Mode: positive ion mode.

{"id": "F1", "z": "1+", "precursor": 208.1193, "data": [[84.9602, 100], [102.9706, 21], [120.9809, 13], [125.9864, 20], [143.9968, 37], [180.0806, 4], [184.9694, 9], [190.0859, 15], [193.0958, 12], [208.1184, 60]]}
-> Tentative composition C9H14N5O+. This spectrum alone may not be enough to confirm it. Some main peaks are unassigned, so the spectrum may be mixed. Elutes at 1.8 min.

{"id": "F2", "z": "1+", "precursor": 252.1592, "data": [[80.9485, 1], [81.0341, 2, "C5H5O+"], [164.1433, 4, "C11H18N+ loss of C3H4O3"], [192.1015, 3, "C11H14NO2+ loss of C3H8O"], [207.1124, 3], [210.9503, 2], [234.1103, 4], [234.1499, 2, "C14H20NO2+ loss of H2O"], [235.1083, 3], [252.1598, 100, "C14H22NO3+ precursor"]]}
-> Tentative composition C14H22NO3+. Elutes at 2.0 min.

{"id": "F3", "precursor": 166.0862, "data": [[120.0447, 5, "C7H6NO+ loss of C2H6O"], [120.0810, 16, "C8H10N+ loss of CH2O2"], [122.0602, 15, "C7H8NO+ loss of C2H4O"], [123.0681, 5, "C7H9NO+•"], [138.0549, 5, "C7H8NO2+ loss of C2H4"], [138.0911, 5, "C8H12NO+ loss of CO"], [148.0754, 7, "C9H10NO+ loss of H2O"], [148.1119, 7], [151.0626, 11, "C8H9NO2+•"], [166.0861, 100, "C9H12NO2+ precursor"]]}
-> C9H12NO2+; most likely C9H11NO2 as [M+H]+. No structure assigned. Elutes at 2.0 min.
Structure candidates for C9H11NO2 [M+H]+, most likely first: 0.12 Methacetin, COc1ccc(NC(C)=O)cc1; 0.88 other

{"id": "F4", "precursor": 279.1336, "data": [[80.9484, 13], [116.0709, 38, "C5H10NO2+"], [136.0758, 34, "C8H10NO+"], [146.0601, 5, "C9H8NO+"], [215.1398, 9], [219.0564, 8], [233.1293, 7, "C13H17N2O2+ loss of CH2O2"], [261.1245, 25, "C14H17N2O3+ loss of H2O"], [262.1052, 6], [279.1361, 100, "C14H19N2O4+ precursor"]]}
-> Tentatively tyrosyl-proline, NC(Cc1ccc(O)cc1)C(=O)N1CCCC1C(=O)O or a related isomer (C14H18N2O4, [M+H]+). Class: Carboxylic acids and derivatives. Elutes at 2.1 min.
Structure candidates for C14H18N2O4 [M+H]+, most likely first: 0.21 tyrosyl-proline, NC(Cc1ccc(O)cc1)C(=O)N1CCCC1C(=O)O; 0.79 other

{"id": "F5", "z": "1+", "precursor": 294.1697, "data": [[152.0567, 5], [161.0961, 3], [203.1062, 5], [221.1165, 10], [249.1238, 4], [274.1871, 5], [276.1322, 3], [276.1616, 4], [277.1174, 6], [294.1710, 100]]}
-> The ion is C16H24NO4+. Elutes at 2.1 min.

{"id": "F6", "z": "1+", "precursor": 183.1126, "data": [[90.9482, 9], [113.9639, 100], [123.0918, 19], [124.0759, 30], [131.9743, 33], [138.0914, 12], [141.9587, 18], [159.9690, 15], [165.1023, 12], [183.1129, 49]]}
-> Tentative composition C9H15N2O2+. Some main peaks are unassigned, so the spectrum may be mixed. Elutes at 2.1 min.

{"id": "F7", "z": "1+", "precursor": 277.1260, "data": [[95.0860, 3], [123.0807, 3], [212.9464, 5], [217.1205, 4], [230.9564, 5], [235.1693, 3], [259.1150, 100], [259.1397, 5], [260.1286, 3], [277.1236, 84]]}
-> Tentative formulas, best first: C16H21O2S+ (53% of fragment height). Elutes at 2.1 min.

{"id": "F8", "z": "1+", "precursor": 388.2191, "data": [[83.0610, 36, "C4H7N2+"], [84.0450, 90, "C4H6NO+"], [86.0970, 42, "C5H12N+"], [128.0818, 47, "C5H10N3O+"], [129.0660, 89, "C5H9N2O2+"], [132.1020, 38, "C6H14NO2+"], [211.1191, 39, "C9H15N4O2+"], [239.1136, 43, "C10H15N4O3+"], [240.0978, 100, "C10H14N3O4+"], [370.2084, 73, "C16H28N5O5+ loss of H2O"]]}
-> Tentatively Gln-Gln-Ile, CCC(C)C(NC(=O)C(CCC(N)=O)NC(=O)C(N)CCC(N)=O)C(=O)O or a related isomer (C16H29N5O6, [M+H]+). Elutes at 2.2 min.
Structure candidates for C16H29N5O6 [M+H]+, most likely first: 0.28 Gln-Gln-Leu, CC(C)CC(NC(=O)C(CCC(N)=O)NC(=O)C(N)CCC(N)=O)C(=O)O; 0.15 Gln-Gln-Ile, CCC(C)C(NC(=O)C(CCC(N)=O)NC(=O)C(N)CCC(N)=O)C(=O)O; 0.57 other

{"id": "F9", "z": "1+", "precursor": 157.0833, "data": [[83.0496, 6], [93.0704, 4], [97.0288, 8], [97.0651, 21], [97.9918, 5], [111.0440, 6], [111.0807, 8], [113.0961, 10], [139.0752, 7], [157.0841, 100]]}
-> By mass alone: 111.0440 C6H7O2+, 97.0288 C5H5O2+, 83.0496 C5H7O+. Elutes at 2.2 min.

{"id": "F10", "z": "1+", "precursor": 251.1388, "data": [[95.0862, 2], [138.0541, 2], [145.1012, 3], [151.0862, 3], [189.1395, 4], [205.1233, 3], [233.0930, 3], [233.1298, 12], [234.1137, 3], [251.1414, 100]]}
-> Losses from the precursor: NH3 to 234.1137, H2O to 233.1298. Tentative formulas, best first: C13H19N2O3+ (42% of fragment height). If right, neutral C13H18N2O3, [M+H]+. Under C13H19N2O3+: assigned ions: 234.1137 C13H16NO3+, 233.1298 C13H17N2O2+, 189.1395 C12H17N2+, 151.0862 C8H11N2O+, 145.1012 C11H13+, 95.0862 C7H11+. Elutes at 2.2 min.

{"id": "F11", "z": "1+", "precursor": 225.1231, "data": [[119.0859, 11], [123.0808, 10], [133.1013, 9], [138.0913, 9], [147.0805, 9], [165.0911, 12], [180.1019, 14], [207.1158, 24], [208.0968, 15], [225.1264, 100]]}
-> Losses from the precursor: NH3 to 208.0968, CH3NO to 180.1019. By mass alone: 147.0805 C10H11O+, 138.0913 C8H12NO+, 123.0808 C8H11O+, 119.0859 C9H11+. Elutes at 2.2 min.

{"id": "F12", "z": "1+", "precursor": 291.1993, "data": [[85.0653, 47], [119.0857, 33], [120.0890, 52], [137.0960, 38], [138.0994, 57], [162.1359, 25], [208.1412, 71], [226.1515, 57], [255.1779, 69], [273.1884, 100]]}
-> Tentative composition C14H28NO5+. The selected precursor is its M+1 isotope peak. Elutes at 2.3 min.

{"id": "F13", "z": "1+", "precursor": 293.1492, "data": [[108.0812, 3, "C7H10N+"], [135.0919, 2, "C8H11N2+"], [136.0756, 3, "C8H10NO+"], [154.0855, 3], [159.1169, 2, "C12H15+"], [206.1179, 2, "C12H16NO2+ loss of C3H5NO2"], [263.1382, 4], [275.1035, 3], [275.1387, 11, "C15H19N2O3+ loss of H2O"], [293.1503, 100, "C15H21N2O4+ precursor"]]}
-> Tentative composition C15H21N2O4+. Elutes at 2.3 min.
Structure candidates for C15H20N2O4 [M+H]+, most likely first: 0.07 Epiderstatin, CC1CC(C)C(O)=NC1=CC(=O)CC1CC(=O)N=C(O)C1; 0.03 Bripiodionen, CC(C)C1OC(=C2C(=O)C(CC(N)=O)N=C2O)C=CC1C; 0.90 other

{"id": "F14", "z": "1+", "precursor": 253.1180, "data": [[103.0393, 16, "C4H7O3+"], [120.0810, 90, "C8H10N+"], [133.1010, 9, "C10H13+"], [166.0862, 100, "C9H12NO2+ loss of C3H5NO2"], [207.1137, 29, "C11H15N2O2+ loss of CH2O2"], [208.0960, 13], [235.1110, 21], [235.1436, 14], [236.0906, 10], [253.1182, 61, "C12H17N2O4+ precursor"]]}
-> Likely Ser-phe, NC(CO)C(=O)NC(Cc1ccccc1)C(=O)O or a close isomer (C12H16N2O4, [M+H]+). Class: Carboxylic acids and derivatives. Elutes at 2.3 min.
Structure candidates for C12H16N2O4 [M+H]+, most likely first: 0.83 Ser-phe, NC(CO)C(=O)NC(Cc1ccccc1)C(=O)O; 0.17 other

{"id": "F15", "z": "1+", "precursor": 353.2430, "data": [[138.1279, 7, "C9H16N+"], [166.1226, 24, "C10H16NO+"], [184.1332, 24, "C10H18NO2+"], [200.1430, 9], [218.1541, 7, "C14H20NO+"], [240.0948, 13], [260.1644, 11, "C16H22NO2+ loss of C3H11NO2"], [317.2221, 49, "C19H29N2O2+ loss of 2 H2O"], [335.2325, 92], [353.2442, 100, "C19H33N2O4+ precursor"]]}
-> C19H33N2O4+; most likely C19H32N2O4 as [M+H]+. No structure assigned. Elutes at 2.3 min.

{"id": "F16", "z": "1+", "precursor": 194.1174, "data": [[80.0501, 6, "C5H6N+"], [120.0803, 4, "C8H10N+ loss of C3H6O2"], [124.0505, 14], [135.0435, 4, "C8H7O2+ loss of C3H9N"], [148.1117, 17, "C10H14N+ loss of CH2O2"], [166.0855, 6], [166.1222, 4, "C10H16NO+ loss of CO"], [176.0707, 9], [176.1067, 58, "C11H14NO+ loss of H2O"], [194.1175, 100, "C11H16NO2+ precursor"]]}
-> C11H16NO2+; most likely C11H15NO2 as [M+H]+. No structure assigned. Elutes at 2.3 min.

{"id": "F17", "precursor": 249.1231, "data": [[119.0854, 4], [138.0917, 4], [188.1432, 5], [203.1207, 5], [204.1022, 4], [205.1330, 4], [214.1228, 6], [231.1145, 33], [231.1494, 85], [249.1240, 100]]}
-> Tentative composition C13H17N2O3+. Elutes at 2.3 min.

{"id": "F18", "precursor": 254.1748, "data": [[87.0446, 9, "C4H7O2+"], [119.0856, 4, "C9H11+"], [124.0761, 4, "C7H10NO+"], [137.0962, 3, "C9H13O+"], [209.1285, 4], [212.9467, 3], [236.1265, 4], [236.1627, 7], [237.1260, 5], [254.1754, 100, "C14H24NO3+ precursor"]]}
-> Tentative composition C14H24NO3+. Elutes at 2.3 min.

{"id": "F19", "z": "1+", "precursor": 281.1492, "data": [[124.0757, 12, "C7H10NO+"], [136.0619, 6], [175.1113, 5, "C12H15O+"], [176.1065, 5, "C11H14NO+"], [193.1347, 6, "C11H17N2O+ loss of C3H4O3"], [203.1069, 4, "C13H15O2+ loss of CH6N2O2"], [219.1493, 4, "C13H19N2O+ loss of CH2O3"], [245.1279, 8], [263.1397, 27, "C14H19N2O3+ loss of H2O"], [281.1504, 100, "C14H21N2O4+ precursor"]]}
-> Tentative composition C14H21N2O4+. Elutes at 2.3 min.

{"id": "F20", "z": "1+", "precursor": 231.1699, "data": [[86.0969, 100, "C5H12N+"], [97.0652, 7, "C6H9O+"], [118.0863, 4, "C5H12NO2+"], [132.1021, 8, "C6H14NO2+ loss of C5H9NO"], [171.1165, 3], [172.0753, 3], [185.1649, 5, "C10H21N2O+ loss of CH2O2"], [186.1277, 3], [214.1224, 4], [231.1712, 8, "C11H23N2O3+ precursor"]]}
-> Tentatively H-Ile-Val-OH, CCC(C)C(N)C(=O)NC(C(=O)O)C(C)C or a related isomer (C11H22N2O3, [M+H]+). Class: Carboxylic acids and derivatives. A better scan would help confirm this. Elutes at 2.4 min.
Structure candidates for C11H22N2O3 [M+H]+, most likely first: 0.47 H-Ile-Val-OH, CCC(C)C(N)C(=O)NC(C(=O)O)C(C)C; 0.06 Leucylvaline, CC(C)CC(N)C(=O)NC(C(=O)O)C(C)C; 0.47 other

{"id": "F21", "z": "1+", "precursor": 234.1487, "data": [[87.0446, 11, "C4H7O2+"], [144.0659, 4], [152.0706, 2, "C8H10NO2+ loss of C6H10"], [156.1020, 3, "C8H14NO2+ loss of C6H6"], [184.0971, 2], [188.1064, 3, "C12H14NO+ loss of C2H6O"], [199.0965, 4], [216.1015, 10], [216.1404, 2], [234.1484, 100, "C14H20NO2+ precursor"]]}
-> Tentative composition C14H20NO2+. Elutes at 2.4 min.

{"id": "F22", "z": "1+", "precursor": 229.1544, "data": [[84.0450, 5, "C4H6NO+"], [86.0970, 53, "C5H12N+"], [116.0709, 100, "C5H10NO2+"], [118.0864, 4], [183.1129, 7, "C9H15N2O2+ loss of C2H6O"], [229.1553, 17, "C11H21N2O3+ precursor"]]}
-> Tentatively H-Ile-Pro-OH, CCC(C)C(N)C(=O)N1CCCC1C(=O)O or a related isomer (C11H20N2O3, [M+H]+). Class: Carboxylic acids and derivatives. Elutes at 2.4 min.
Structure candidates for C11H20N2O3 [M+H]+, most likely first: 0.18 H-Ile-Pro-OH, CCC(C)C(N)C(=O)N1CCCC1C(=O)O; 0.14 Leucylproline, CC(C)CC(N)C(=O)N1CCCC1C(=O)O; 0.68 other

{"id": "F23", "z": "1+", "precursor": 294.1442, "data": [[83.0609, 50, "C4H7N2+"], [84.0449, 29, "C4H6NO+"], [120.0810, 85, "C8H10N+"], [166.0861, 67, "C9H12NO2+"], [221.1163, 10, "C11H15N3O2+•"], [230.1300, 13, "C13H16N3O+ loss of CH2O2 + H2O"], [231.1127, 52, "C13H15N2O2+ loss of CH5NO2"], [276.1342, 100, "C14H18N3O3+ loss of H2O"], [277.1183, 45, "C14H17N2O4+ loss of NH3"], [294.1398, 22]]}
-> Tentatively Gln-Phe, NC(=O)CCC(N)C(=O)NC(Cc1ccccc1)C(=O)O or a related isomer (C14H19N3O4, [M+H]+). Elutes at 2.4 min.
Structure candidates for C14H19N3O4 [M+H]+, most likely first: 0.68 Gln-Phe, NC(=O)CCC(N)C(=O)NC(Cc1ccccc1)C(=O)O; 0.32 other

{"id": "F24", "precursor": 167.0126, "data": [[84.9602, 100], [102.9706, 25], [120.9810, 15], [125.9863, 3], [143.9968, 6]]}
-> Reads as inorganic or metal-containing ion. Elutes at 2.4 min.

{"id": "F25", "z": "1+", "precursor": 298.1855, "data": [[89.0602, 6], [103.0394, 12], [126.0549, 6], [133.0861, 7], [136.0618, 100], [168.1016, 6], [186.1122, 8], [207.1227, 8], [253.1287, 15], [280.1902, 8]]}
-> The ion is C12H28NO7+. A better scan would help confirm this. Elutes at 2.4 min.

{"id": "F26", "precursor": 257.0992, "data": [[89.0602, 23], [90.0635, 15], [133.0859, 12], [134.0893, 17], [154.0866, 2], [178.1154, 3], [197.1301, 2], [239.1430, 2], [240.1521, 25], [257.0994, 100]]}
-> The ion is C10H18NaO6+. This ion alone may not settle the call. Elutes at 2.5 min.

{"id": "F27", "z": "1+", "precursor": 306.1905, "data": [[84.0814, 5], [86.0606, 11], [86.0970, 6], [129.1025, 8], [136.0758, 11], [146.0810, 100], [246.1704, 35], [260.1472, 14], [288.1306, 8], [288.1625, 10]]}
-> Losses from the precursor: C2H4O2 to 246.1704. By mass alone: 146.0810 C6H12NO3+, 136.0758 C8H10NO+, 129.1025 C6H13N2O+, 86.0970 C5H12N+, 86.0606 C4H8NO+. Tentative formulas, best first: C14H28NO6+ (58% of fragment height). Elutes at 2.5 min.

{"id": "F28", "z": "1+", "precursor": 284.2064, "data": [[89.0584, 51], [103.0375, 2], [133.0860, 52, "C6H13O3+"], [151.0965, 5, "C6H15O4+"], [177.1120, 9], [195.1232, 3], [239.1488, 100, "C10H23O6+ loss of C2H7N"], [240.1519, 3], [266.1756, 6], [267.1343, 5]]}
-> Tentatively 3,6,9,12,15-Pentaoxaheptadecan-1-ol, CCOCCOCCOCCOCCOCCO (C12H26O6, [M+NH4]+). Class: Organooxygen compounds. A better scan would help confirm this. Elutes at 2.5 min.
Structure candidates for C12H26O6 [M+NH4]+, most likely first: 0.50 3,6,9,12,15-Pentaoxaheptadecan-1-ol, CCOCCOCCOCCOCCOCCO; 0.50 other

{"id": "F29", "z": "1+", "precursor": 408.1874, "data": [[84.0450, 81, "C4H6NO+"], [87.0558, 62, "C3H7N2O+"], [120.0809, 91, "C8H10N+"], [132.0768, 100, "C4H10N3O2+"], [166.0861, 57, "C9H12NO2+"], [209.0555, 44, "C9H9N2O4+"], [226.0822, 81, "C9H12N3O4+"], [243.1088, 56, "C9H15N4O4+"], [328.1284, 49], [390.1776, 35, "C18H24N5O5+ loss of H2O"]]}
-> Likely Asn-Gln-Phe, NC(=O)CCC(NC(=O)C(N)CC(N)=O)C(=O)NC(Cc1ccccc1)C(=O)O or a close isomer (C18H25N5O6, [M+H]+). Class: Polypeptides. Elutes at 2.5 min.
Structure candidates for C18H25N5O6 [M+H]+, most likely first: 0.75 Asn-Gln-Phe, NC(=O)CCC(NC(=O)C(N)CC(N)=O)C(=O)NC(Cc1ccccc1)C(=O)O; 0.25 other

{"id": "F30", "precursor": 237.1231, "data": [[87.0446, 9, "C4H7O2+"], [120.0810, 90, "C8H10N+"], [166.0863, 100, "C9H12NO2+ loss of C3H5NO"], [191.1189, 14, "C11H15N2O+ loss of CH2O2"], [192.1018, 8, "C11H14NO2+ loss of CH3NO"], [194.0967, 11], [219.1148, 24], [219.1496, 7], [220.0961, 10], [237.1238, 88, "C12H17N2O3+ precursor"]]}
-> Tentatively Ala-phe, CC(N)C(=O)NC(Cc1ccccc1)C(=O)O or a related isomer (C12H16N2O3, [M+H]+). Elutes at 2.5 min.

{"id": "F31", "z": "1+", "precursor": 422.2032, "data": [[83.0610, 36, "C4H7N2+"], [84.0449, 93, "C4H6NO+"], [120.0810, 66, "C8H10N+"], [128.0820, 64, "C5H10N3O+"], [129.0659, 100, "C5H9N2O2+"], [166.0862, 78, "C9H12NO2+"], [211.1190, 47], [239.1138, 49, "C10H15N4O3+"], [240.0977, 80, "C10H14N3O4+"], [404.1927, 59, "C19H26N5O5+ loss of H2O"]]}
-> Likely Gln-Gln-Phe, NC(=O)CCC(N)C(=O)NC(CCC(N)=O)C(=O)NC(Cc1ccccc1)C(=O)O or a close isomer (C19H27N5O6, [M+H]+). Elutes at 2.6 min.
Structure candidates for C19H27N5O6 [M+H]+, most likely first: 0.72 Gln-Gln-Phe, NC(=O)CCC(N)C(=O)NC(CCC(N)=O)C(=O)NC(Cc1ccccc1)C(=O)O; 0.28 other

{"id": "F32", "z": "1+", "precursor": 295.1650, "data": [[84.0449, 8, "C4H6NO+"], [86.0969, 100, "C5H12N+"], [120.0810, 16, "C8H10N+"], [136.0757, 6, "C8H10NO+"], [166.0860, 12, "C9H12NO2+"], [182.0812, 8, "C9H12NO3+"], [231.1140, 11, "C13H15N2O2+ loss of C2H8O2"], [277.1181, 19], [277.1545, 9, "C15H21N2O3+ loss of H2O"], [295.1676, 62, "C15H23N2O4+ precursor"]]}
-> Tentatively H-Leu-Tyr-OH, CC(C)CC(N)C(=O)NC(Cc1ccc(O)cc1)C(=O)O or a related isomer (C15H22N2O4, [M+H]+). Class: Carboxylic acids and derivatives. Elutes at 2.6 min.
Structure candidates for C15H22N2O4 [M+H]+, most likely first: 0.53 H-Leu-Tyr-OH, CC(C)CC(N)C(=O)NC(Cc1ccc(O)cc1)C(=O)O; 0.11 Ile-Tyr, CCC(C)C(N)C(=O)NC(Cc1ccc(O)cc1)C(=O)O; 0.36 other

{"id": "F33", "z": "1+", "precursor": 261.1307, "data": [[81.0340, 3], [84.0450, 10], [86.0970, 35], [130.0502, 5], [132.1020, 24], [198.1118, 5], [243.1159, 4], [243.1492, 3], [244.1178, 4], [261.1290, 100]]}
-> By mass alone: 132.1020 C6H14NO2+, 81.0340 C5H5O+. Elutes at 2.6 min.

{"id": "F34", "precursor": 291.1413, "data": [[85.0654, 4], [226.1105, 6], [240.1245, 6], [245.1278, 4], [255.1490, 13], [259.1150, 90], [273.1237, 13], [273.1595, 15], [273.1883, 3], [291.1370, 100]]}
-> Reads as calcium adduct ion (CaC11H27N2O2S+). Elutes at 2.6 min.

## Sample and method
Source given for the study: environmental samples
Instrument: Q Exactive
Preparation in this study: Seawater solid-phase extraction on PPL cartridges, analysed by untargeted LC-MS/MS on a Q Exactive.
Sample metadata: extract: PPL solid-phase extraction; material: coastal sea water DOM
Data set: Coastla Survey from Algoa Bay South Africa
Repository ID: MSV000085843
